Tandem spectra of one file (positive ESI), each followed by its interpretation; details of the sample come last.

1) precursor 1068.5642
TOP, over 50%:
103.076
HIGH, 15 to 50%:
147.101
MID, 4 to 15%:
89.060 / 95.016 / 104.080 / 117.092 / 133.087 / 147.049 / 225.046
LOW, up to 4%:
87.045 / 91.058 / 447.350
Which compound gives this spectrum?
Low-mass fragments fit 133.087 C6H13O3+, 89.060 C4H9O2+. Elutes at 9.7 min.

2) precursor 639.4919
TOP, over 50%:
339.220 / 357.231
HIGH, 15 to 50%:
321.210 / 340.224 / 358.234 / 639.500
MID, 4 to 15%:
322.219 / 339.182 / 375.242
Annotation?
Best ion formula, uncertain: C36H67N2O7+. This spectrum alone may not be enough to confirm it. Estimated probability 0.73. Elutes at 6.9 min.
Assigned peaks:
- 321.210 C22H27NO+•
- 322.219 C22H28NO+
- 339.182 C18H27O6+
- 357.231 C19H33O6+
- 375.242 C19H35O7+
- 639.500 precursor
Possible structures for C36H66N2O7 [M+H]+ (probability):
- CC(C)CCCCCCCC=CCCC(=O)OC(CCCCCCCCCCC(C)C)CC(=O)NCC(=O)NC(CO)C(=O)O 19%
- CCCCCC=CCCCCCCCC(=O)OC(CCCCCCCC)CCCCCCC(=O)NCC(=O)NC(CO)C(=O)O 7%
- not listed 74%

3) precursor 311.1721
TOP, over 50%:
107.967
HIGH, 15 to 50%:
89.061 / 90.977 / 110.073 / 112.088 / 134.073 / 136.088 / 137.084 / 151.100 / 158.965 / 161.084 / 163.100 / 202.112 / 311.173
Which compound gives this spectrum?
Low-mass fragments fit 89.061 C4H9O2+. Often a marker: 89.061 (polyethylene glycol unit); isomers are possible. Elutes at 10.7 min.

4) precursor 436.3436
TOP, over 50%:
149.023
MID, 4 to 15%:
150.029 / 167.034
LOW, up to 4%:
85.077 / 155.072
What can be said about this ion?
C26H46NO4+; most likely C26H42O4 as [M+NH4]+. No structure assigned. Estimated probability 0.84. Elutes at 9.1 min.
Assigned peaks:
- 149.023 C8H5O3+
- 167.034 C8H7O4+
Possible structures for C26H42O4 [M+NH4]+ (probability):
- Dinonyl phthalate, CCCCCCCCCOC(=O)c1ccccc1C(=O)OCCCCCCCCC 10%
- dinonan-2-yl benzene-1,3-dicarboxylate, CCCCCCCC(C)OC(=O)c1cccc(C(=O)OC(C)CCCCCCC)c1 3%
- Di(2,6-dimethyl-4-heptyl) phthalate, CC(C)CC(CC(C)C)OC(=O)c1ccccc1C(=O)OC(CC(C)C)CC(C)C 3%
- not listed 84%

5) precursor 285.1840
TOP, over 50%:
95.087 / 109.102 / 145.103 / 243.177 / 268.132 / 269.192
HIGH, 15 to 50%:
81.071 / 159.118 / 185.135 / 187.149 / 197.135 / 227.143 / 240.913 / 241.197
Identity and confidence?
Low-mass fragments fit 159.118 C12H15+, 145.103 C11H13+, 109.102 C8H13+, 95.087 C7H11+, 81.071 C6H9+. Elutes at 6.2 min.

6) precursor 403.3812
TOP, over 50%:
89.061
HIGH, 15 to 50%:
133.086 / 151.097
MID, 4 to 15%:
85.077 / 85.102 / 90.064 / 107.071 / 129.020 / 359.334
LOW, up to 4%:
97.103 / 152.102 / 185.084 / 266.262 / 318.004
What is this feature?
[M+H]+ of C24H50O4; a weak lead is 2-[2-(2-octadecoxyethoxy)ethoxy]ethanol, CCCCCCCCCCCCCCCCCCOCCOCCOCCO or something close to it. Likely class: Organooxygen compounds. Estimated probability 0.57. Elutes at 9.4 min.
Assigned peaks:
- 85.102 C6H13+
- 107.071 C4H11O3+
- 151.097 C6H15O4+
Possible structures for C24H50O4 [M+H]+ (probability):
- 2-[2-(2-octadecoxyethoxy)ethoxy]ethanol, CCCCCCCCCCCCCCCCCCOCCOCCOCCO 57%
- CC(C)CCCCCCCCCCCCCCCOCCOCCOCCO (in silico) 4%
- not listed 39%

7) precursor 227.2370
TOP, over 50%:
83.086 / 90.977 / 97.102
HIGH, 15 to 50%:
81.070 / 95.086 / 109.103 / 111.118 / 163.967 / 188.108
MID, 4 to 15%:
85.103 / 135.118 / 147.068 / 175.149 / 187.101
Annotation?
Best ion formula, uncertain: C15H31O+. This spectrum alone may not be enough to confirm it. Estimated probability 0.82. Elutes at 8.4 min.
Assigned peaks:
- 81.070 C6H9+
- 83.086 C6H11+
- 85.103 C6H13+
- 95.086 C7H11+
- 97.102 C7H13+
- 111.118 C8H15+

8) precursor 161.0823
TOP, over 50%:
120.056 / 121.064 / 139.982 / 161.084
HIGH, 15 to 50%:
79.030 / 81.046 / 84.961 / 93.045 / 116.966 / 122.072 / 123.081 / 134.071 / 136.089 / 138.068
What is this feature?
Composition C8H9N4+; not identified further. Estimated probability 0.96. Elutes at 4.8 min.
Assigned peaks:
- 79.030 C4H3N2+ loss of C4H6N2
- 81.046 C4H5N2+ loss of C4H4N2
- 93.045 C5H5N2+ loss of C3H4N2
- 120.056 C6H6N3+ loss of C2H3N
- 121.064 C6H7N3+•
- 122.072 C6H8N3+ loss of C2HN
- 134.071 C7H8N3+ loss of HCN
- 161.084 precursor

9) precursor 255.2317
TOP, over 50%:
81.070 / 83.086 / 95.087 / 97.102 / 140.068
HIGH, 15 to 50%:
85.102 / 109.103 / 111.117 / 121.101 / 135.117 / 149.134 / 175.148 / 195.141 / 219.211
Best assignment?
Composition C16H31O2+; not identified further. Estimated probability 1.00. Elutes at 7.5 min.
Assigned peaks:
- 81.070 C6H9+
- 83.086 C6H11+
- 85.102 C6H13+
- 95.087 C7H11+
- 97.102 C7H13+
- 109.103 C8H13+
- 111.117 C8H15+
- 121.101 C9H13+
- 135.117 C10H15+
- 175.148 C13H19+ loss of C3H12O2
- 219.211 C16H27+ loss of 2 H2O

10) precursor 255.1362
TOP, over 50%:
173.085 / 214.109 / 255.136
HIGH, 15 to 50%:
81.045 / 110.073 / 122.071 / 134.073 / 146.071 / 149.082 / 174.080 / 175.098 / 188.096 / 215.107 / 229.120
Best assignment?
Low-mass fragments fit 146.071 C8H8N3+, 122.071 C6H8N3+, 81.045 C4H5N2+. Elutes at 10.3 min.

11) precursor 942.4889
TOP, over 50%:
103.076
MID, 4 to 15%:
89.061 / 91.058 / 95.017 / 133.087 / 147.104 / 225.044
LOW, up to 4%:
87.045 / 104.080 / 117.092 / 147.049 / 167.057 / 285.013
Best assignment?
Low-mass fragments fit 133.087 C6H13O3+, 89.061 C4H9O2+. Elutes at 10.4 min.

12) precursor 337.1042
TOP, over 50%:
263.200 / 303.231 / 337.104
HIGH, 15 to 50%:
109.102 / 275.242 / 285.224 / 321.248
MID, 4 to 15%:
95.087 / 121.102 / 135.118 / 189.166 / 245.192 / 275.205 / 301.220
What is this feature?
Low-mass fragments fit 135.118 C10H15+, 121.102 C9H13+, 109.102 C8H13+, 95.087 C7H11+. Elutes at 6.3 min.

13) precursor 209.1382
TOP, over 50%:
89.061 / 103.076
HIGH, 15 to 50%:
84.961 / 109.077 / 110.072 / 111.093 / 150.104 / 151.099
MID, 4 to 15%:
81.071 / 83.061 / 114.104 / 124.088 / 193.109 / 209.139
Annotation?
C9H21O5+; most likely C9H20O5 as [M+H]+. No structure assigned. Estimated probability 0.89. Elutes at 4.8 min.
Assigned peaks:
- 81.071 C6H9+
- 89.061 C4H9O2+
- 103.076 C5H11O2+
- 209.139 precursor

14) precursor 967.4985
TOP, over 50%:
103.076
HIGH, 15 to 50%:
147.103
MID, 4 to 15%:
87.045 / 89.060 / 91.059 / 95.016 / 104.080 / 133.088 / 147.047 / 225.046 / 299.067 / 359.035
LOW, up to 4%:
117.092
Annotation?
Low-mass fragments fit 89.060 C4H9O2+, 87.045 C4H7O2+. Elutes at 9.9 min.

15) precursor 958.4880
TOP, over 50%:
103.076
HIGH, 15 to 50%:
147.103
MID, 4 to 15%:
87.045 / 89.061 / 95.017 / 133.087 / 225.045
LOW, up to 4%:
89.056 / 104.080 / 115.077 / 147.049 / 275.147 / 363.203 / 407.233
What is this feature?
Low-mass fragments fit 133.087 C6H13O3+, 89.061 C4H9O2+. Elutes at 10.7 min.

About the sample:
Sample origin: Homo sapiens
MS platform: Q Exactive
Study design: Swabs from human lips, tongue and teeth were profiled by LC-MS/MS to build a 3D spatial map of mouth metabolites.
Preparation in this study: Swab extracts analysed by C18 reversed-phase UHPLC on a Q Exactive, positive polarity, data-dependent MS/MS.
Method: C18 RP-UHPLC, Q Exactive, positive mode
Material: mouth swab
Project: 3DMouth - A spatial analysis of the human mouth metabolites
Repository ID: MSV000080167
